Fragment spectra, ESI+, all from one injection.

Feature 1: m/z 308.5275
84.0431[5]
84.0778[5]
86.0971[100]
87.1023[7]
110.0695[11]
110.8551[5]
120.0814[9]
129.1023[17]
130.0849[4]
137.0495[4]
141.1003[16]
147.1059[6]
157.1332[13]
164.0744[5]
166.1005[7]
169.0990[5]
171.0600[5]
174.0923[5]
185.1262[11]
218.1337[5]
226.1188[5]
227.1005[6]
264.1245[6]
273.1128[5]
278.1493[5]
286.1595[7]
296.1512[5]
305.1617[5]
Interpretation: Unassigned. Retention time: 1.7 min.

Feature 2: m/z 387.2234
84.0452[10]
84.0795[11]
86.0592[8] <C4H8NO+>
86.0958[19] <C5H12N+>
101.0696[8]
110.0689[15]
115.0860[6] <C5H11N2O+>
120.0794[8]
124.0757[20] <C7H10NO+>
127.0865[17] <C6H11N2O+>
131.0807[7] <C5H11N2O2+>
136.0753[19] <C8H10NO+>
137.0760[6]
155.0877[14]
185.1604[8]
215.1339[6]
229.1542[100] <C11H21N2O3+>
230.1613[12]
237.1257[6]
266.1218[10]
283.1402[7]
286.1782[11] <C16H22N4O+•>
288.1838[5]
292.1493[6] <C11H22N3O6+ (loss of C6H9N)>
315.1542[13] <C14H23N2O6+ (loss of C3H8N2)>
315.6589[8]
363.6777[6]
385.2641[5]
Interpretation: Tentative composition C17H31N4O6+. Estimated probability 0.86. Retention time: 1.7 min.

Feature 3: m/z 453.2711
86.0598[5] <C4H8NO+>
86.0964[2]
136.0750[13] <C8H10NO+>
175.1199[3]
181.0953[3]
199.1447[3]
227.1390[100] <C11H19N2O3+>
228.1426[13]
229.0995[4]
271.1752[2]
303.1452[4]
338.1827[9]
451.2664[41]
Interpretation: Tentative composition C22H37N4O6+. This ion alone may not settle the call. Estimated probability 0.72. Retention time: 1.8 min.

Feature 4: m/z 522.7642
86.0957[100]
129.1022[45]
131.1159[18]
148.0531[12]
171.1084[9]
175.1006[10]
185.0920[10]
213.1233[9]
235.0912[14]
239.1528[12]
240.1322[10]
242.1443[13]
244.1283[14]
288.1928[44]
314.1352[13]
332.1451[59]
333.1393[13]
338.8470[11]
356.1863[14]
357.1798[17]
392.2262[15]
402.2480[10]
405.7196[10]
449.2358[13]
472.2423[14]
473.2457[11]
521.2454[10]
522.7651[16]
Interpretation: Small ions: 129.1022 C6H13N2O+, 86.0957 C5H12N+. Commonly read as 86.0957 (leucine or isoleucine immonium), though other structures fit. Retention time: 1.9 min.

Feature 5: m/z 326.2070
84.0782[6]
86.0953[45] <C5H12N+>
87.0989[5]
104.0528[11]
110.0719[4]
116.0695[72] <C5H10NO2+>
120.0820[8]
129.1026[9] <C6H13N2O+>
130.0638[9] <C9H8N+>
136.0773[8]
147.1118[3]
175.0898[7]
183.1495[100] <C10H19N2O+>
184.1081[4]
184.1509[12]
185.1646[48] <C10H21N2O+>
211.1447[81]
212.1494[10]
213.1600[23] <C11H21N2O2+>
229.1551[14]
240.1414[4]
244.1695[4]
268.1390[6]
276.1383[4]
299.1361[4]
302.1516[8]
306.1095[6]
326.2058[16] <C16H28N3O4+ (precursor)>
Interpretation: Likely formula C16H27N3O4 ([M+H]+, ion C16H28N3O4+). A better scan would help confirm this. Estimated probability 0.75. Retention time: 1.9 min.
Candidates for C16H27N3O4 [M+H]+, with the chance of each: Pro-Leu-Pro, CC(C)CC(NC(=O)C1CCCN1)C(=O)N1CCCC1C(=O)O 14%; Leu-Pro-Pro, CC(C)CC(N)C(=O)N1CCCC1C(=O)N1CCCC1C(=O)O 13%; Pro-Ile-Pro, CCC(C)C(NC(=O)C1CCCN1)C(=O)N1CCCC1C(=O)O 9%; not listed 64%

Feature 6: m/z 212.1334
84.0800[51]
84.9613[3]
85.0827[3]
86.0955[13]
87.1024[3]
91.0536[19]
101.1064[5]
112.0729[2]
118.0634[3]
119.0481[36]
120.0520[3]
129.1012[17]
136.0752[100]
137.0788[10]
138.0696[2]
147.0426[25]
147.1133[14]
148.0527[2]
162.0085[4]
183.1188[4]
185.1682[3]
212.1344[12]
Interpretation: No annotation. Retention time: 1.7 min.

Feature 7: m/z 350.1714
84.0805[11] <C5H10N+>
86.0604[7] <C4H8NO+>
86.0978[51]
110.0717[14] <C5H8N3+>
120.0811[51]
123.0445[17] <C7H7O2+>
132.0827[10]
136.0766[22]
141.0989[8]
143.1183[100] <C7H15N2O+>
157.0969[27] <C7H13N2O2+>
165.0490[11]
166.0895[21]
167.0772[8]
171.1105[29]
182.0811[44] <C9H12NO3+>
185.0914[52] <C8H13N2O3+>
186.0966[7]
195.0830[9]
195.1096[8]
203.0924[8]
237.1259[24] <C15H15N3+•>
253.1188[46]
253.1495[9]
254.1144[8]
313.1683[8]
319.1186[7]
350.1689[74] <C17H24N3O5+ (precursor)>
Interpretation: Tentative composition C17H24N3O5+. A better scan would help confirm this. Estimated probability 0.70. Retention time: 1.7 min.

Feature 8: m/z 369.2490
84.0792[2]
86.0950[16]
87.1010[3]
110.0704[6] <C5H8N3+>
112.1108[2]
114.0866[2]
120.0804[2]
129.1033[2]
135.0452[2]
136.0723[3]
137.0749[2]
140.1096[4]
157.1311[5]
185.1280[100] <C9H17N2O2+>
186.1308[10]
201.0126[2]
215.1387[3]
256.1385[2]
275.1418[3]
280.0649[2]
286.1647[2]
303.0611[6]
Interpretation: Tentative composition C18H33N4O4+. A better scan would help confirm this. Estimated probability 0.79. Retention time: 1.9 min.

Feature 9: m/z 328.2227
84.0810[3]
86.0964[47] <C5H12N+>
87.1033[3]
107.0476[20] <C5H5N3+•>
110.0737[6]
116.0704[91] <C5H10NO2+>
117.0707[4]
119.0475[3]
119.0665[3]
120.0785[29]
136.0752[57] <C8H10NO+>
137.0806[10]
182.0771[8]
183.1493[58] <C10H19N2O+>
184.1511[8]
185.1649[100] <C10H21N2O+>
186.1675[21]
211.1445[34]
212.1444[4]
213.1596[43] <C11H21N2O2+>
214.1635[7]
221.0902[14]
222.0968[3]
223.1048[3]
229.1546[15] <C11H21N2O3+ (loss of C5H9NO)>
254.1160[3]
299.1398[16]
326.2052[8]
Interpretation: Tentatively Ile-Val-Pro, CCC(C)C(N)C(=O)NC(C(=O)N1CCCC1C(=O)O)C(C)C or a related isomer (C16H29N3O4, [M+H]+). Likely class: Carboxylic acids and derivatives. Estimated probability 0.52. Retention time: 1.8 min.
Candidates for C16H29N3O4 [M+H]+, with the chance of each: Val-Leu-Pro, CC(C)CC(NC(=O)C(N)C(C)C)C(=O)N1CCCC1C(=O)O 29%; Val-Ile-Pro, CCC(C)C(NC(=O)C(N)C(C)C)C(=O)N1CCCC1C(=O)O 15%; Ile-Val-Pro, CCC(C)C(N)C(=O)NC(C(=O)N1CCCC1C(=O)O)C(C)C 3%; Leu-Val-Pro, CC(C)CC(N)C(=O)NC(C(=O)N1CCCC1C(=O)O)C(C)C 3%; not listed 50%

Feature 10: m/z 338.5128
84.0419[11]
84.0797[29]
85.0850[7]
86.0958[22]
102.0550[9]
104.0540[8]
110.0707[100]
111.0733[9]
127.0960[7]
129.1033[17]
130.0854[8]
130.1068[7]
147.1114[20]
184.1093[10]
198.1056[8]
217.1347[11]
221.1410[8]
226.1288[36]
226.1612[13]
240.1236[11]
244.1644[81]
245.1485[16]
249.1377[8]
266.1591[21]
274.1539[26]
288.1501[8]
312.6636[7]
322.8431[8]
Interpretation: Small ions: 110.0707 C5H8N3+, 102.0550 C4H8NO2+, 86.0958 C5H12N+. Commonly read as 110.0707 (histidine immonium), 86.0958 (leucine or isoleucine immonium), though other structures fit. Retention time: 1.9 min.

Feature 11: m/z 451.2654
86.0599[3] <C4H8NO+>
91.0529[3]
115.0888[2]
119.0471[5]
120.0807[5]
127.0836[3]
136.0742[29]
137.0775[3]
156.0739[3]
175.1160[8]
181.0997[3] <C14H13+>
189.0858[13] <C7H13N2O4+>
190.0925[4] <C5H12N5O3+>
199.1444[3] <C10H19N2O2+>
206.0935[2]
227.1384[50] <C11H19N2O3+>
228.1446[3]
229.1509[3]
233.1627[3]
271.1743[2]
303.1428[5]
320.1662[4]
321.1555[3] <C15H21N4O4+>
338.1816[19] <C15H24N5O4+>
339.1895[4] <C17H27N2O5+>
434.2368[3] <C21H32N5O5+ (loss of NH3)>
449.2463[3]
451.2664[100] <C21H35N6O5+ (precursor)>
Interpretation: Tentatively tyrosylleucylarginine, CC(C)CC(NC(=O)C(N)Cc1ccc(O)cc1)C(=O)NC(CCCN=C(N)N)C(=O)O or a related isomer (C21H34N6O5, [M+H]+). Likely class: Polypeptides. Estimated probability 0.51. Retention time: 1.8 min.

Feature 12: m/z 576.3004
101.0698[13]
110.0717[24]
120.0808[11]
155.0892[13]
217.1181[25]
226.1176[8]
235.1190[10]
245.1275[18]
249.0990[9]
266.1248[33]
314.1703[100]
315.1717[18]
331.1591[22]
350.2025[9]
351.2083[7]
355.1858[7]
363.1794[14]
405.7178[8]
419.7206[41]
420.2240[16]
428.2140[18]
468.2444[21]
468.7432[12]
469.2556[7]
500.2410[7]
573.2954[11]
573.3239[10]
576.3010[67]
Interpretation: Unknown. Retention time: 1.7 min.

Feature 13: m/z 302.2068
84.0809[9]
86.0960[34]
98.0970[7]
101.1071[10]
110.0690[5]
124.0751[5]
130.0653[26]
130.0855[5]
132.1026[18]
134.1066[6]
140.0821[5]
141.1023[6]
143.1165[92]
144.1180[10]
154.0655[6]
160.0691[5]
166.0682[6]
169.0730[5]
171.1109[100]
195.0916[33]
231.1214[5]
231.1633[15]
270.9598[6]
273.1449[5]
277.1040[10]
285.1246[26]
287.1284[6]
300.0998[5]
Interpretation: Ion formula C14H28N3O4+; adduct and structure open. A better scan would help confirm this. Some main peaks are unassigned, so the spectrum may be mixed. Retention time: 1.9 min.

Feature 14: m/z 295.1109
84.0798[3]
85.0387[11] <C3H5N2O+>
86.0979[2]
107.0479[10] <C7H7O+>
108.0496[2]
113.0355[9]
119.0496[4] <C8H7O+>
120.0811[3]
129.1038[3]
130.0651[3]
136.0764[10]
140.0530[2]
141.0675[4]
146.0767[4]
147.1097[3]
148.0579[4]
158.1104[2]
170.0929[2]
172.0760[3]
174.0499[2]
202.0825[3]
219.1129[6] <C12H15N2O2+ (loss of C2H4OS)>
229.1531[4]
231.1133[4]
247.1063[100] <C13H15N2O3+ (loss of CH4S)>
248.1122[7]
267.1186[3]
295.1084[7] <C14H19N2O3S+ (precursor)>
Interpretation: Tentative composition C14H19N2O3S+. A better scan would help confirm this. Estimated probability 0.73. Retention time: 1.7 min.
Candidates for C14H18N2O3S [M+H]+, with the chance of each: CSCCC1NC(=O)C(Cc2ccc(O)cc2)NC1=O 30%; not listed 70%

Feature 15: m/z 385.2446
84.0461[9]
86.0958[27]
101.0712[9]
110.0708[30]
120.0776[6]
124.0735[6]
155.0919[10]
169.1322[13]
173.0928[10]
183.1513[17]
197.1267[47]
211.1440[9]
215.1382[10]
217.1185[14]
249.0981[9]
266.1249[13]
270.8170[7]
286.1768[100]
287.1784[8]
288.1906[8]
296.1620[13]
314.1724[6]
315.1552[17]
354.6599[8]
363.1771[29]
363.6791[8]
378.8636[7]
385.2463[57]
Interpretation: Small ions: 155.0919 C6H11N4O+, 110.0708 C5H8N3+, 101.0712 C4H9N2O+, 86.0958 C5H12N+. Commonly read as 110.0708 (histidine immonium), 86.0958 (leucine or isoleucine immonium), though other structures fit. Retention time: 1.9 min.

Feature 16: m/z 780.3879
127.0854[23] <C6H11N2O+>
155.0817[28] <C7H11N2O2+>
167.0836[3]
169.1342[6]
171.0741[10]
197.1254[5]
203.1036[6] <C9H11N6+>
209.1281[3] <C11H17N2O2+>
211.1026[3] <C5H15N4O5+>
222.1231[3] <C11H16N3O2+>
226.1191[4] <C12H18O4+•>
226.1551[5] <C11H20N3O2+>
250.1134[6] <C7H16N5O5+>
254.1570[4]
260.1255[7] <C11H14N7O+>
268.1250[6]
280.0731[4]
325.1480[9] <C13H25O9+>
339.2019[7]
367.1984[5] <C18H23N8O+>
396.2205[5]
424.2083[4]
425.2202[3] <C28H29N2O2+>
436.2599[4]
493.2829[3]
521.2802[4]
578.2964[4]
780.3885[100] <C34H54N9O12+ (precursor)>
Interpretation: Likely formula C34H53N9O12 ([M+H]+, ion C34H54N9O12+). Likely class: Polypeptides. Estimated probability 0.88. Retention time: 1.7 min.

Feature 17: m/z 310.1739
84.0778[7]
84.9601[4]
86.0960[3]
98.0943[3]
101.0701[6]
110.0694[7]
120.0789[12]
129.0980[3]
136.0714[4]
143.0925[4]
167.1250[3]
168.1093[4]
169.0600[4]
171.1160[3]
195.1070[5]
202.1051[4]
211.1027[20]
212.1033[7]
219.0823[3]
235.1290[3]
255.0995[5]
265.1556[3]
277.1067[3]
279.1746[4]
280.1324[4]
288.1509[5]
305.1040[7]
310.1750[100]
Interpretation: Small ions: 169.0600 C7H9N2O3+, 143.0925 C5H11N4O+, 101.0701 C4H9N2O+, 86.0960 C5H12N+. Commonly read as 86.0960 (leucine or isoleucine immonium), though other structures fit. Retention time: 1.9 min.

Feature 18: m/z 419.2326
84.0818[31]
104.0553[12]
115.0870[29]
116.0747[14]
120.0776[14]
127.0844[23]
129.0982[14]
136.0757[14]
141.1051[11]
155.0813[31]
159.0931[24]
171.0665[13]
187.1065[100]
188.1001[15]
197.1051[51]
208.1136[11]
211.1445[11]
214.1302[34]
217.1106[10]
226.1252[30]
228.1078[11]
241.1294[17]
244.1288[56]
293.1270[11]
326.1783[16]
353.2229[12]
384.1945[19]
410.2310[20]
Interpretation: Neutral losses: H2O + NH3 to 384.1945. Small ions: 155.0813 C7H11N2O2+, 136.0757 C8H10NO+. Retention time: 1.7 min.

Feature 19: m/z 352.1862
84.0739[6]
86.0588[7] <C4H8NO+>
86.0954[49] <C5H12N+>
91.1075[4]
103.0538[5] <C8H7+>
110.0695[6]
116.0689[9]
120.0823[8]
129.0998[6]
136.0738[25]
138.0522[10]
143.1178[100] <C7H15N2O+>
144.1213[13]
155.0839[5]
157.0975[16] <C7H13N2O2+>
165.0525[11] <C7H7N3O2+•>
166.0837[8]
171.1124[33] <C8H15N2O2+>
182.0822[29]
185.0925[30]
186.1003[8]
207.1122[4] <C11H15N2O2+>
251.1491[5]
253.1197[27] <C15H15N3O+•>
332.1762[4]
344.6863[6]
350.1701[30]
350.2064[33]
Interpretation: Likely formula C17H25N3O5 ([M+H]+, ion C17H26N3O5+). A better scan would help confirm this. Estimated probability 0.92. Retention time: 1.7 min.
Candidates for C17H25N3O5 [M+H]+, with the chance of each: Gly-Leu-Tyr, CC(C)CC(NC(=O)CN)C(=O)NC(Cc1ccc(O)cc1)C(=O)O 8%; Gly-Ile-Tyr, CCC(C)C(NC(=O)CN)C(=O)NC(Cc1ccc(O)cc1)C(=O)O 3%; not listed 89%

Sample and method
Organism listed for the study: Homo sapiens
Instrument: maXis
Strain: Propionibacterium propionicum F0230
Method: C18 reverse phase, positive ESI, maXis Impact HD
Setting: anaerobic
Material: culture supernatant
Extract: SPE, 100% methanol elution
Medium: brain heart infusion broth
Study: HMP cultures full set
Keywords: bacteria, cultures, gut
Accession: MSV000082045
